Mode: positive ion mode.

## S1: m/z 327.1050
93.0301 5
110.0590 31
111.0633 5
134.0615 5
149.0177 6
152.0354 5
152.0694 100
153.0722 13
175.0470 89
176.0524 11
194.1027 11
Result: [2M+Na]+ of C7H8N2O2, probably N1-Methyl-2-pyridone-5-carboxamide, Cn1cc(C(N)=O)ccc1=O. Another ion of the same compound would help confirm this. It comes off at 26 s.
Peaks:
- 110.0590 C6H8NO+ (piece *c1ccc(=O)n(C)c1)
- 152.0694 C8H10NO2+ loss of C6H6N3NaO2
- 175.0470 C7H8N2NaO2+ loss of C7H8N2O2

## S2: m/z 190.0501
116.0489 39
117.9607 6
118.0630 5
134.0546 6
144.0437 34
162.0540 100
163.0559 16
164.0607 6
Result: [M+H]+ of C10H7NO3, probably Kynurenic acid, O=C(O)c1cc(=O)c2ccccc2[nH]1. Class: Quinolines and derivatives. It comes off at 80 s.
Candidates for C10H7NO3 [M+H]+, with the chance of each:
- Kynurenic acid, O=C(O)c1cc(=O)c2ccccc2[nH]1: 0.79
- 8-hydroxy-2-quinolinecarboxylic acid, O=C(O)c1ccc2cccc(O)c2n1: 0.05
- something else: 0.16
Peaks:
- 116.0489 C8H6N+ loss of C2H2O3
- 144.0437 C9H6NO+ loss of CH2O2
- 162.0540 C9H8NO2+ loss of CO

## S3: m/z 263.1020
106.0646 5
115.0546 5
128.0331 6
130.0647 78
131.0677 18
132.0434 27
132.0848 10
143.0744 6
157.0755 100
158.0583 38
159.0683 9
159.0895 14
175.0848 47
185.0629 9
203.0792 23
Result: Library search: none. No formula scored well. Fragments with one fitting formula: 157.0755 C10H9N2+, 130.0647 C9H8N+, 128.0331 C5H6NO3+. It comes off at 118 s.

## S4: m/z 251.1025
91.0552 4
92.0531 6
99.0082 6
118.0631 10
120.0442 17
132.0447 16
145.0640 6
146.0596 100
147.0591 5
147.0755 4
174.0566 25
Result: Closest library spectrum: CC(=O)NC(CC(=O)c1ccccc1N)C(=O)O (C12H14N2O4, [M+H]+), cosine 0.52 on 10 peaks; too weak to name it. Formula candidates: C12H15N2O4+ (score 0.33, explains 43%). It comes off at 155 s.

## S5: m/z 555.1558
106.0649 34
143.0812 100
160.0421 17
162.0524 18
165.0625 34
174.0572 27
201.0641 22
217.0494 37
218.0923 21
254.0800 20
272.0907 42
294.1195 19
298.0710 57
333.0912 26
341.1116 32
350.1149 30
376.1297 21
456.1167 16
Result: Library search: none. No formula scored well. Fragments with one fitting formula: 143.0812 C6H11N2O2+, 106.0649 C7H8N+. It comes off at 223 s.

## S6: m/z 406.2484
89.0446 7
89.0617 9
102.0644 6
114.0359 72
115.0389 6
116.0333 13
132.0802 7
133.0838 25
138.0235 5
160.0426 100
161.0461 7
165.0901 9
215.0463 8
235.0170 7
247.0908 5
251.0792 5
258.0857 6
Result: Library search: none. No formula scored well. Fragments with one fitting formula: 132.0802 C9H10N+, 116.0333 C4H6NO3+. It comes off at 224 s.

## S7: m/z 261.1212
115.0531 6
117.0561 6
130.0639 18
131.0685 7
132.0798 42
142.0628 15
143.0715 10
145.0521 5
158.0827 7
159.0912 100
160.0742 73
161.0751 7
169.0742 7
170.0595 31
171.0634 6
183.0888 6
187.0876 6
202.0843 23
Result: [M+H]+ of C14H16N2O3; best candidate, uncertain: methyl (2S)-2-acetamido-3-(1H-indol-3-yl)propanoate, COC(=O)C(Cc1c[nH]c2ccccc12)NC(C)=O. It comes off at 226 s.
Candidates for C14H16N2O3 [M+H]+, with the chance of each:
- methyl (2S)-2-acetamido-3-(1H-indol-3-yl)propanoate, COC(=O)C(Cc1c[nH]c2ccccc12)NC(C)=O: 0.50
- N-acetyl-N-[2-(5-hydroxy-1H-indol-3-yl)ethyl]acetamide, CC(=O)N(CCc1c[nH]c2ccc(O)cc12)C(C)=O: 0.03
- something else: 0.47
Peaks:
- 115.0531 C9H7+ loss of C5H10N2O3
- 130.0639 C9H8N+ loss of C5H9NO3
- 132.0798 C9H10N+ loss of C5H7NO3
- 159.0912 C10H11N2+ loss of C4H6O3
- 160.0742 C10H10NO+ loss of C4H7NO2
- 170.0595 C11H8NO+ loss of C3H9NO2

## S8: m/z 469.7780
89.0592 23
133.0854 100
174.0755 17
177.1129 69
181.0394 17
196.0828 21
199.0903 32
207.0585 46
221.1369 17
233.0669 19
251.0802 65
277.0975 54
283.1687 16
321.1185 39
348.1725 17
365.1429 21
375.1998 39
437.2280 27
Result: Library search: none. No formula scored well. Fragments with one fitting formula: 133.0854 C6H13O3+, 89.0592 C4H9O2+. It comes off at 231 s.

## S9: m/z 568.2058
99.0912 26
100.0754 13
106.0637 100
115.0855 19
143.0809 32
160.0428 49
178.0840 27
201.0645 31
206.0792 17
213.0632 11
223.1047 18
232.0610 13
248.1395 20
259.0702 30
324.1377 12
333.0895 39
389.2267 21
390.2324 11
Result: Ion formula probably C24H34N5O9S+. It comes off at 232 s.
Peaks:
- 99.0912 C5H11N2+
- 100.0754 C5H10NO+
- 115.0855 C5H11N2O+
- 143.0809 C6H11N2O2+
- 160.0428 C6H10NO2S+
- 178.0840 C8H10N4O+•
- 206.0792 C9H10N4O2+•
- 333.0895 C16H17N2O4S+

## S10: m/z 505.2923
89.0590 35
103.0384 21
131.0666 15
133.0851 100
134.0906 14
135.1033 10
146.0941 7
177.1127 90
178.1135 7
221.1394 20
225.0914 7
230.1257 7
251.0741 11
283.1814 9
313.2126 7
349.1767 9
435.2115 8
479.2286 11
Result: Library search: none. No formula scored well. Fragments with one fitting formula: 103.0384 C4H7O3+, 89.0590 C4H9O2+. It comes off at 236 s.

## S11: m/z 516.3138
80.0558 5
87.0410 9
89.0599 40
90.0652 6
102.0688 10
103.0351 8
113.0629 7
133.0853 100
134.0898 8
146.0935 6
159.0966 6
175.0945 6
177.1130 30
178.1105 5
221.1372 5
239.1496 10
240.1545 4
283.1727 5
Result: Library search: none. No formula scored well. Fragments with one fitting formula: 133.0853 C6H13O3+, 89.0599 C4H9O2+. It comes off at 239 s.

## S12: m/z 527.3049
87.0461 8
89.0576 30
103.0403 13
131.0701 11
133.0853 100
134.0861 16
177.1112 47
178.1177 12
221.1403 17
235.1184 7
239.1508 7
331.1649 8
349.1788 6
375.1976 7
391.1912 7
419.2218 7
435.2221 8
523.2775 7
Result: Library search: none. No formula scored well. Fragments with one fitting formula: 133.0853 C6H13O3+, 131.0701 C6H11O3+. It comes off at 239 s.

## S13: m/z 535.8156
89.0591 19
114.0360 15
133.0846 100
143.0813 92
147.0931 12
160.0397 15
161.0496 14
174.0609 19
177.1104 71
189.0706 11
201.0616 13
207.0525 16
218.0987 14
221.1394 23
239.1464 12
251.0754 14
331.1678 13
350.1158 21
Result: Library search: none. No formula scored well. Fragments with one fitting formula: 143.0813 C6H11N2O2+, 89.0591 C4H9O2+. It comes off at 239 s.

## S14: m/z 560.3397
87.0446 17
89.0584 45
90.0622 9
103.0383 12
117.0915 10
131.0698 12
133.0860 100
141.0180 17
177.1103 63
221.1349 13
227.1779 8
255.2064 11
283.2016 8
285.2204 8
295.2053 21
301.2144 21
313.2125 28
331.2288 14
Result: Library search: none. No formula scored well. Fragments with one fitting formula: 141.0180 C6H5O4+, 133.0860 C6H13O3+, 131.0698 C6H11O3+, 103.0383 C4H7O3+. It comes off at 244 s.

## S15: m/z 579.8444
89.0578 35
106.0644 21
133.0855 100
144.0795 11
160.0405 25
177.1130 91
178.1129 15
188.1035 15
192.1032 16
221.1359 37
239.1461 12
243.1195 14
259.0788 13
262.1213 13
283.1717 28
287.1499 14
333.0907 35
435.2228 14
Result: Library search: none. No formula scored well. Fragments with one fitting formula: 144.0795 C10H10N+, 133.0855 C6H13O3+, 106.0644 C7H8N+. It comes off at 244 s.

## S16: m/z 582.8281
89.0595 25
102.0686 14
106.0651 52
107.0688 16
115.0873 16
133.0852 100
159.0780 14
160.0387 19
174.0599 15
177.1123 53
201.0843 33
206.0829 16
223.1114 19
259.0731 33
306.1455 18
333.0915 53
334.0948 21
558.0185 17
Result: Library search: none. No formula scored well. Fragments with one fitting formula: 133.0852 C6H13O3+, 106.0651 C7H8N+, 89.0595 C4H9O2+. It comes off at 246 s.

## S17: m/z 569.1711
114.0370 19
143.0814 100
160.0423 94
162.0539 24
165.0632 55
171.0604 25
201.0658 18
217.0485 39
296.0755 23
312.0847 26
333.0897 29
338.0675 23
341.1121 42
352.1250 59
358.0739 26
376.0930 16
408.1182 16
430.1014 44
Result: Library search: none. No formula scored well. Fragments with one fitting formula: 143.0814 C6H11N2O2+. It comes off at 254 s.

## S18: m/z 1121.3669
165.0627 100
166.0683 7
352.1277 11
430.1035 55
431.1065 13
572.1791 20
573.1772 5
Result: Ion formula probably C48H62N10NaO16S2+. Another ion of the same compound would help confirm this. It comes off at 256 s.

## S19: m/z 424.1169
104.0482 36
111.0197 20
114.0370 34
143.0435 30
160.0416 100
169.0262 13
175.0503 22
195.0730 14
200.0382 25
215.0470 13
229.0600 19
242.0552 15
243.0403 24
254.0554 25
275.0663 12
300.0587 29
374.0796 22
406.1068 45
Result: C18H22N3O7S+; most likely C18H21N3O7S as [M+H]+. No structure assigned. It comes off at 257 s.
Peaks:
- 104.0482 C7H6N+
- 114.0370 C5H8NS+
- 160.0416 C6H10NO2S+
- 175.0503 C9H7N2O2+
- 229.0600 C12H9N2O3+ loss of C6H13NO4S
- 242.0552 C12H8N3O3+ loss of C6H14O4S
- 254.0554 C13H8N3O3+ loss of C5H14O4S
- 275.0663 C13H11N2O5+ loss of C5H11NO2S
- 374.0796 C17H16N3O5S+ loss of CH6O2
- 406.1068 C18H20N3O6S+ loss of H2O

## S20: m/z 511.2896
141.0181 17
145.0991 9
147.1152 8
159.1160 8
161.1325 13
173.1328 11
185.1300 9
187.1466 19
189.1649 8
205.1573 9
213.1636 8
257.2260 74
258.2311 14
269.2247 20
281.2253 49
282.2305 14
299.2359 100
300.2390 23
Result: C27H43O9+; most likely C27H42O9 as [M+H]+. No structure assigned. Class: Steroids and steroid derivatives. It comes off at 259 s.
Peaks:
- 141.0181 C6H5O4+
- 159.1160 C12H15+
- 161.1325 C12H17+
- 187.1466 C14H19+
- 205.1573 C14H21O+
- 213.1636 C16H21+
- 257.2260 C19H29+
- 269.2247 C20H29+
- 281.2253 C21H29+
- 299.2359 C21H31O+

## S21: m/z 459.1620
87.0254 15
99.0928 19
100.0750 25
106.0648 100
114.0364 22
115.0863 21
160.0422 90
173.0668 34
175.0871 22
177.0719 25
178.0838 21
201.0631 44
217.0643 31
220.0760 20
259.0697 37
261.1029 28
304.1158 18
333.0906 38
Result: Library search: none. No formula scored well. Fragments with one fitting formula: 115.0863 C5H11N2O+, 106.0648 C7H8N+. It comes off at 266 s.

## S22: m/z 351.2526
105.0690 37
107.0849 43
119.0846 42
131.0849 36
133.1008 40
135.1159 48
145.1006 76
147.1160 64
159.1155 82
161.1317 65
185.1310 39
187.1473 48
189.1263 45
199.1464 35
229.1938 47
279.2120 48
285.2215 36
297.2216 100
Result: C21H35O4+; most likely C21H34O4 as [M+H]+. No structure assigned. It comes off at 270 s.
Peaks:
- 105.0690 C8H9+
- 107.0849 C8H11+
- 119.0846 C9H11+
- 131.0849 C10H11+
- 133.1008 C10H13+
- 135.1159 C10H15+
- 145.1006 C11H13+
- 147.1160 C11H15+
- 159.1155 C12H15+ loss of C9H20O4
- 161.1317 C12H17+ loss of C9H18O4
- 185.1310 C14H17+ loss of C7H18O4
- 187.1473 C14H19+ loss of C7H16O4
- 189.1263 C13H17O+ loss of C8H18O3
- 229.1938 C17H25+ loss of C4H10O4
- 285.2215 C20H29O+ loss of CH6O3

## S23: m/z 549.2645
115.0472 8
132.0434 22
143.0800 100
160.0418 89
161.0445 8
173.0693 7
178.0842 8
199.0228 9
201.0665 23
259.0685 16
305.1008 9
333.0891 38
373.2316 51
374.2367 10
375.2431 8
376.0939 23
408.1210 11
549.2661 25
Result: Ion formula probably C27H42NaO10+. This scan alone may not settle the call. Some main peaks are unassigned, so the spectrum may be mixed. It comes off at 272 s.

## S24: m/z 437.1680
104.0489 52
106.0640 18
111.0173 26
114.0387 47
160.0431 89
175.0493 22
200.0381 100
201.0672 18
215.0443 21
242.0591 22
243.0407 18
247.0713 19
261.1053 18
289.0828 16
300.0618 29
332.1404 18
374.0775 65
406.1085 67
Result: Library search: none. No formula scored well. Fragments with one fitting formula: 106.0640 C7H8N+, 104.0489 C7H6N+. It comes off at 273 s.

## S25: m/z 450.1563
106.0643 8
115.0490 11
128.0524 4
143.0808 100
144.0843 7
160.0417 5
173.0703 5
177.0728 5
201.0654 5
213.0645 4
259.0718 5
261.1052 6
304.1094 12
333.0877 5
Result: Ion formula probably C21H25N5NaO3S+. Another ion of the same compound would help confirm this. It comes off at 295 s.
Peaks:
- 106.0643 C7H8N+
- 115.0490 C4H7N2O2+
- 128.0524 C6H10NS+
- 143.0808 C6H11N2O2+
- 160.0417 C6H10NO2S+
- 177.0728 C11H13S+
- 213.0645 C12H9N2O2+
- 259.0718 C16H12NaO2+ loss of C5H13N5OS
- 261.1052 C14H17N2OS+ loss of C7H8N3NaO2
- 304.1094 C15H18N3O2S+ loss of C6H7N2NaO

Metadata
Sample origin: Homo sapiens
Instrument: maXis
Material: plasma
Study: S aureus infection biomarkers
MassIVE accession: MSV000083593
